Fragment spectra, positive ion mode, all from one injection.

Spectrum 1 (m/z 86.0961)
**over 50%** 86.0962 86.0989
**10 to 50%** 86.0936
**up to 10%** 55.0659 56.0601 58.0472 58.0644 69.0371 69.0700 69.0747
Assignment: Ion formula probably C5H12N+. Elutes at 3.1 min.

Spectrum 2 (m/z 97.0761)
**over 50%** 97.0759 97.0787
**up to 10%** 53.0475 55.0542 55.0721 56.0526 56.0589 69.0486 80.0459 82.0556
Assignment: Ion formula probably C5H9N2+. Elutes at 4.1 min.

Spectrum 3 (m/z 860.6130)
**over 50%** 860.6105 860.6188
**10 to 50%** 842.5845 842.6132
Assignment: Ion formula probably C46H86NO13+. This scan alone may not settle the call. Elutes at 7.7 min.

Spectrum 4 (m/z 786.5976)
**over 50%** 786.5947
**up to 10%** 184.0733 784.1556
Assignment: Ion formula probably C44H85NO8P+. (p = 0.76). Elutes at 11.3 min.
Assigned peaks: 786.5947 = C44H85NO8P+ (precursor); 184.0733 = C5H15NO4P+

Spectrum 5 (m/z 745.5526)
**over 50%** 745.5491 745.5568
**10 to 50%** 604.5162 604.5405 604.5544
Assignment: Tentatively the lipid PC 32:3 (C40H74NO8P, [M+NH4]+). This scan alone may not settle the call. (p = 0.65). Elutes at 11.5 min.
Assigned peaks: 745.5568 = C40H78N2O8P+ (precursor); 745.5491 = C40H78N2O8P+ (precursor); 604.5405 = C35H75NO4P+ loss of C5H3NO4

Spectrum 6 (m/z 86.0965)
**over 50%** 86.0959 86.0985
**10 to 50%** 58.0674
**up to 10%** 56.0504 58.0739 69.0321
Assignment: Ion formula probably C5H12N+. Possibly formed in the source. Elutes at 13.4 min.

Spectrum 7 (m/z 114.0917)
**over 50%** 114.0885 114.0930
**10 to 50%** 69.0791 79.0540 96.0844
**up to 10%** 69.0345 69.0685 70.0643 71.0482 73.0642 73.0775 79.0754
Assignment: The ion is C6H12NO+. Elutes at 13.4 min.

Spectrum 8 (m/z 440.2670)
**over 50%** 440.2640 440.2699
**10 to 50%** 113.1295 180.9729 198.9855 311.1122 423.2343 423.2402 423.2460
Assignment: Ion formula probably C20H42NO7S+. Elutes at 16.3 min.

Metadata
Organism: Homo sapiens
Preparation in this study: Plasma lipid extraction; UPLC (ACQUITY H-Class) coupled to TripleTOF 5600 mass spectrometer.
Material: plasma
Clinical group: healthy control
Dataset: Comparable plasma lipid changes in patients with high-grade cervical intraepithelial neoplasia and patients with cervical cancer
